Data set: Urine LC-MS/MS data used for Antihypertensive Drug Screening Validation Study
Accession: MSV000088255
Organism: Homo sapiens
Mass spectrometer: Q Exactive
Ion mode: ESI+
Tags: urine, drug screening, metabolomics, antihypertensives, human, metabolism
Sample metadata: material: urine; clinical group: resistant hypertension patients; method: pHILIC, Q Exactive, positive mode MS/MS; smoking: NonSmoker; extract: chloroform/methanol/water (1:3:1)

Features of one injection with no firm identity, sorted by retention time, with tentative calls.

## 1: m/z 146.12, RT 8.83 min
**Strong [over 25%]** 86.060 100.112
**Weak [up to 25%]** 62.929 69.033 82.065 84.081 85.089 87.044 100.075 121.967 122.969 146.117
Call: No annotation.

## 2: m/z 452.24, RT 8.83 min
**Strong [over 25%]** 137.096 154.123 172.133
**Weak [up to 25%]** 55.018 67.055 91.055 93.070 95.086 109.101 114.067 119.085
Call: Small ions: 154.123 C9H16NO+, 119.085 C9H11+, 114.067 C4H8N3O+, 109.101 C8H13+, 95.086 C7H11+, 93.070 C7H9+, 91.055 C7H7+, 67.055 C5H7+.

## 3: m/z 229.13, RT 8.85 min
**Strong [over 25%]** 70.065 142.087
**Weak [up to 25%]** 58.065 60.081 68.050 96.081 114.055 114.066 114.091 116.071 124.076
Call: Small ions: 142.087 C7H12NO2+, 114.055 C5H8NO2+, 96.081 C6H10N+, 70.065 C4H8N+, 60.081 C3H10N+, 58.065 C3H8N+. Possible markers: 70.065 (proline immonium).

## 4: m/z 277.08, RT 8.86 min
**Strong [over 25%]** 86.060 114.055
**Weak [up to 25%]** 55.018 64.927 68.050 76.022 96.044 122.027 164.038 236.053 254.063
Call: Small ions: 114.055 C5H8NO2+, 86.060 C4H8NO+, 68.050 C4H6N+, 55.018 C3H3O+.

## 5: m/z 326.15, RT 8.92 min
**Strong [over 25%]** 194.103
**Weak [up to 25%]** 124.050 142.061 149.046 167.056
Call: Small ions: 124.050 C5H6N3O+.

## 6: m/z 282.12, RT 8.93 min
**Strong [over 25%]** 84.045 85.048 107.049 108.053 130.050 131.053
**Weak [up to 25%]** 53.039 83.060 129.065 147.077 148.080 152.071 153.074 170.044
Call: Small ions: 147.077 C5H11N2O3+, 130.050 C5H8NO3+, 107.049 C7H7O+, 84.045 C4H6NO+, 83.060 C4H7N2+, 53.039 C4H5+. Possible markers: 84.045 (glutamate or glutamine fragment).

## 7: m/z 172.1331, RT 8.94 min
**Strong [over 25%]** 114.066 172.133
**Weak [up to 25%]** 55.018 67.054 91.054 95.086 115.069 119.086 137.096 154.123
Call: Small ions: 154.123 C9H16NO+, 95.086 C7H11+, 67.054 C5H7+, 55.018 C3H3O+.

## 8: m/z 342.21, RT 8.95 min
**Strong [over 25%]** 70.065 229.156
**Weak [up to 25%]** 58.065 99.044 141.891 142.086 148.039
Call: Small ions: 142.086 C7H12NO2+, 99.044 C5H7O2+, 70.065 C4H8N+. Possible markers: 70.065 (proline immonium).

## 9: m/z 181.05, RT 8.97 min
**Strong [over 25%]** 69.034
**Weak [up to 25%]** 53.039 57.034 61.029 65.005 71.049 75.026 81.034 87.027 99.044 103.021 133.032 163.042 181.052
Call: Small ions: 99.044 C5H7O2+, 81.034 C5H5O+, 71.049 C4H7O+, 69.034 C4H5O+, 61.029 C2H5O2+, 57.034 C3H5O+, 53.039 C4H5+.

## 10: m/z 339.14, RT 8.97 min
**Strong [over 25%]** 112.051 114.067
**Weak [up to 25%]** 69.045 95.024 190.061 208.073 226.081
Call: Small ions: 114.067 C4H8N3O+, 112.051 C4H6N3O+, 95.024 C4H3N2O+, 69.045 C3H5N2+.

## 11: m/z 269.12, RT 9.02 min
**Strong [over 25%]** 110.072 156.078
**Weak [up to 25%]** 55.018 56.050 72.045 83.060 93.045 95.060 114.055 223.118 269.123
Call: Small ions: 110.072 C5H8N3+, 95.060 C5H7N2+, 83.060 C4H7N2+, 55.018 C3H3O+. Possible markers: 110.072 (histidine immonium).

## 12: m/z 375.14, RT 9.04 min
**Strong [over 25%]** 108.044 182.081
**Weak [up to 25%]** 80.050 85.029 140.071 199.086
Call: Small ions: 140.071 C7H10NO2+, 108.044 C6H6NO+, 80.050 C5H6N+.

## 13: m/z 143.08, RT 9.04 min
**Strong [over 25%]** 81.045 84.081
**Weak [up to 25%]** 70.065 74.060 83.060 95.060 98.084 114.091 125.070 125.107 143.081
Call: Small ions: 95.060 C5H7N2+, 84.081 C5H10N+, 81.045 C4H5N2+, 74.060 C3H8NO+, 70.065 C4H8N+. Possible markers: 84.081 (lysine or pipecolate immonium).

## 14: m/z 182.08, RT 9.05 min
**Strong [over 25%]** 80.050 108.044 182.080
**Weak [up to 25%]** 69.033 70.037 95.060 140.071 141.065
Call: Small ions: 140.071 C7H10NO2+, 108.044 C6H6NO+, 80.050 C5H6N+, 69.033 C4H5O+.

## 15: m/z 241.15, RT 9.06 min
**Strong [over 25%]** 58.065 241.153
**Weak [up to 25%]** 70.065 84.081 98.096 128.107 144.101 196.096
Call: Small ions: 84.081 C5H10N+, 70.065 C4H8N+, 58.065 C3H8N+. Possible markers: 84.081 (lysine or pipecolate immonium), 70.065 (proline immonium).

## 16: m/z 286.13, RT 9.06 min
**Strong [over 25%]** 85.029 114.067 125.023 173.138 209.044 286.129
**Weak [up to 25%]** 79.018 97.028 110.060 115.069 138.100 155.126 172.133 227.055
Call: Small ions: 110.060 C6H8NO+, 97.028 C5H5O2+, 85.029 C4H5O2+, 79.018 C5H3O+.

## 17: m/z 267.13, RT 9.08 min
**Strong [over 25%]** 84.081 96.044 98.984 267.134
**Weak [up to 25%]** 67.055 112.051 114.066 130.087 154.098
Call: Small ions: 114.066 C4H8N3O+, 96.044 C5H6NO+, 84.081 C5H10N+, 67.055 C5H7+. Possible markers: 84.081 (lysine or pipecolate immonium).

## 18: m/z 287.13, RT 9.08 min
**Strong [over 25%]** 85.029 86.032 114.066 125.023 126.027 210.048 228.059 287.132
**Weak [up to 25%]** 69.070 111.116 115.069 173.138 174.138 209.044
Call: Small ions: 85.029 C4H5O2+, 69.070 C5H9+.

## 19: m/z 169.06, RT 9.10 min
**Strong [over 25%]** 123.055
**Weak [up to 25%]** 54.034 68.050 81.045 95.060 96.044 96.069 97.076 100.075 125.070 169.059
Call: Small ions: 100.075 C5H10NO+, 97.076 C5H9N2+, 95.060 C5H7N2+, 54.034 C3H4N+.

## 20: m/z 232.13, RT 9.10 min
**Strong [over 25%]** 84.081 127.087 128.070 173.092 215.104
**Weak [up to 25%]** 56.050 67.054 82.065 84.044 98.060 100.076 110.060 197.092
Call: Small ions: 173.092 C7H13N2O3+, 110.060 C6H8NO+, 100.076 C5H10NO+, 98.060 C5H8NO+, 84.081 C5H10N+, 82.065 C5H8N+, 56.050 C3H6N+. Possible markers: 84.081 (lysine or pipecolate immonium).

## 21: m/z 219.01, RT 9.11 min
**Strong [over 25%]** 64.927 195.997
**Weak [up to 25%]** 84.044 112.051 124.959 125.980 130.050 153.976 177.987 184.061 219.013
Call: No annotation.

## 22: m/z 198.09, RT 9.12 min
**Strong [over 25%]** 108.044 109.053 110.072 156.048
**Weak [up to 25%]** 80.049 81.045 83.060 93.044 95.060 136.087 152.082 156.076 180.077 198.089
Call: Small ions: 108.044 C6H6NO+, 80.049 C5H6N+.

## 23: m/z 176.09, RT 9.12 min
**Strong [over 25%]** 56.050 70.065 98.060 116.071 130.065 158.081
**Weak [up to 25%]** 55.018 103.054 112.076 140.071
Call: Small ions: 158.081 C7H12NO3+, 112.076 C6H10NO+, 98.060 C5H8NO+, 70.065 C4H8N+. Possible markers: 70.065 (proline immonium).

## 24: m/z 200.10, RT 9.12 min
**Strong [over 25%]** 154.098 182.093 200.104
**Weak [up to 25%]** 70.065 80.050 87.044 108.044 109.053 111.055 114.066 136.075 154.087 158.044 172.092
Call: Small ions: 87.044 C4H7O2+, 70.065 C4H8N+. Possible markers: 70.065 (proline immonium).

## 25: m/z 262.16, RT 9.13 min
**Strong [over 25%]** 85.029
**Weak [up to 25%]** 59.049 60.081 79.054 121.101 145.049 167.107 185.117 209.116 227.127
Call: Small ions: 85.029 C4H5O2+, 60.081 C3H10N+, 59.049 C3H7O+. Possible markers: 85.029 (the acylcarnitine marker).

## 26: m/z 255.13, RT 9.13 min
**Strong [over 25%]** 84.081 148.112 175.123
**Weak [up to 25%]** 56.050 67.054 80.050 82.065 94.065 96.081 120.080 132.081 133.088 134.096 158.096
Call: Small ions: 96.081 C6H10N+, 84.081 C5H10N+, 82.065 C5H8N+, 67.054 C5H7+, 56.050 C3H6N+. Possible markers: 84.081 (lysine or pipecolate immonium).

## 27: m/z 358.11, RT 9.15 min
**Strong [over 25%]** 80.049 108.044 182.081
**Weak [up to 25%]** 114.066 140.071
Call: Small ions: 140.071 C7H10NO2+, 108.044 C6H6NO+, 80.049 C5H6N+.

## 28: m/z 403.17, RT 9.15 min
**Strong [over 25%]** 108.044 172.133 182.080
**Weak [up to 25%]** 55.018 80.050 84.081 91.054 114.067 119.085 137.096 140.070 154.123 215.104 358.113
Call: Small ions: 154.123 C9H16NO+, 137.096 C9H13O+, 108.044 C6H6NO+, 80.050 C5H6N+.

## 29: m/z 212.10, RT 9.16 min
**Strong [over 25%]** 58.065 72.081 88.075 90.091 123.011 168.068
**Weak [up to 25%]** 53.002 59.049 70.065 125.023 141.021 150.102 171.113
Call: Small ions: 90.091 C4H12NO+, 88.075 C4H10NO+, 72.081 C4H10N+, 70.065 C4H8N+, 59.049 C3H7O+, 58.065 C3H8N+.
